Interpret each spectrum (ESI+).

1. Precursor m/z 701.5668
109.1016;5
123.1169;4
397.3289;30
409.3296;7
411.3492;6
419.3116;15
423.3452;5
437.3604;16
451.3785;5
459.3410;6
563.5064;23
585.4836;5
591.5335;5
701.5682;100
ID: Fragments with one fitting formula: 123.1169 C9H15+, 109.1016 C8H13+. It comes off at 10.5 min.

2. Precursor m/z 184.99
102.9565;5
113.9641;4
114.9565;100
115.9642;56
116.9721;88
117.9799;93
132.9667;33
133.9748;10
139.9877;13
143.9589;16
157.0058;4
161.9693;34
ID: Likely inorganic or metal-containing ion. It comes off at 10.5 min.

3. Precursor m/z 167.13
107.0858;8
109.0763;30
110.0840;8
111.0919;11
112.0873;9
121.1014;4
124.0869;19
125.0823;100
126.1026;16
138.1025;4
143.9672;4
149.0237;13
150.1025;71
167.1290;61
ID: Fragments with one fitting formula: 150.1025 C8H12N3+, 126.1026 C6H12N3+, 125.0823 C5H9N4+, 124.0869 C6H10N3+, 111.0919 C6H11N2+, 109.0763 C6H9N2+, 107.0858 C8H11+. It comes off at 10.5 min.

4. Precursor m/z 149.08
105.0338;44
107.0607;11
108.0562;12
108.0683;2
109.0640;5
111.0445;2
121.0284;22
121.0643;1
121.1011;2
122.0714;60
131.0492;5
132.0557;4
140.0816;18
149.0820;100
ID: No annotation. It comes off at 10.5 min.

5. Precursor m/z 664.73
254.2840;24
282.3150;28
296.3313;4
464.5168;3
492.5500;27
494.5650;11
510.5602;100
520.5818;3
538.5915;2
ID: Not annotated. It comes off at 10.5 min.

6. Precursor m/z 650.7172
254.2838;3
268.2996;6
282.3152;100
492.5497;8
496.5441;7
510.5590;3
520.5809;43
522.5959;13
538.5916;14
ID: No annotation. It comes off at 10.5 min.

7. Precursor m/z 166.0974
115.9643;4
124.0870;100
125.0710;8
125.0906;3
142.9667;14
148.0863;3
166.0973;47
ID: Fragments with one fitting formula: 125.0710 C6H9N2O+, 124.0870 C6H10N3+. It comes off at 10.5 min.

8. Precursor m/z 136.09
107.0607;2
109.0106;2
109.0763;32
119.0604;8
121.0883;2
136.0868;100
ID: No annotation. It comes off at 10.5 min.

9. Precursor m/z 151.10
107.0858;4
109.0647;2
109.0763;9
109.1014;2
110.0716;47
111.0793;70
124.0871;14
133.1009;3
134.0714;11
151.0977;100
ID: Fragments with one fitting formula: 109.0763 C6H9N2+, 107.0858 C8H11+. It comes off at 10.5 min.

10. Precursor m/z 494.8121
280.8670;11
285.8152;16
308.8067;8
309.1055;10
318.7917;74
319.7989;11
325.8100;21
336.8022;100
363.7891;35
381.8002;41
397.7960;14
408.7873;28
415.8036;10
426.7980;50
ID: Likely inorganic or metal-containing ion. It comes off at 10.6 min.

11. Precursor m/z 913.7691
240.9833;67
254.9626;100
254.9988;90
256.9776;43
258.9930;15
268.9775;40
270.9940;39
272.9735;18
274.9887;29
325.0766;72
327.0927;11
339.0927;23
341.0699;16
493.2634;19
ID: Ion formula probably C57H102NO7+. The selected precursor is its M+1 isotope peak. It comes off at 10.6 min.

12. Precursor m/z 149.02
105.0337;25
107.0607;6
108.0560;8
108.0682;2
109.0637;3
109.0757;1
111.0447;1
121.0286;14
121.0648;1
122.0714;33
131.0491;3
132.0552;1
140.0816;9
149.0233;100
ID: No confident match or formula. It comes off at 10.6 min.

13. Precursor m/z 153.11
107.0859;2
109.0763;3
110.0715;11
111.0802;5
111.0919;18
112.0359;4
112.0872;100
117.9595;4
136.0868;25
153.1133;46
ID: Not annotated. It comes off at 10.6 min.

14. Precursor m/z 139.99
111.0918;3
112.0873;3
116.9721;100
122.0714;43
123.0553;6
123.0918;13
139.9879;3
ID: Unassigned. It comes off at 10.6 min.

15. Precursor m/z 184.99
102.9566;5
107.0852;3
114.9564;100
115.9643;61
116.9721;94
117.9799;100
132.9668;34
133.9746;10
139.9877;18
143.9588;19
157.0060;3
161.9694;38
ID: Likely inorganic or metal-containing ion. It comes off at 10.6 min.

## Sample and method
Organisms in the study include: Homo sapiens, Felis catus
MS platform: qExactive
Preparation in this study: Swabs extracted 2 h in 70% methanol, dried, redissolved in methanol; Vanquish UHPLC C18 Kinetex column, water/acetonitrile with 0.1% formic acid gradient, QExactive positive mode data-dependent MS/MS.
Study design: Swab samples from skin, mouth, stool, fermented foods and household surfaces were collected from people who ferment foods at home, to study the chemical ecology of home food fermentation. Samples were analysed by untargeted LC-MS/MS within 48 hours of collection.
Extract: 70% methanol swab extract
Method: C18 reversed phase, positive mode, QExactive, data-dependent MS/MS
Title: Fermentation Festival Samples GNPS
Keywords: Fermentation
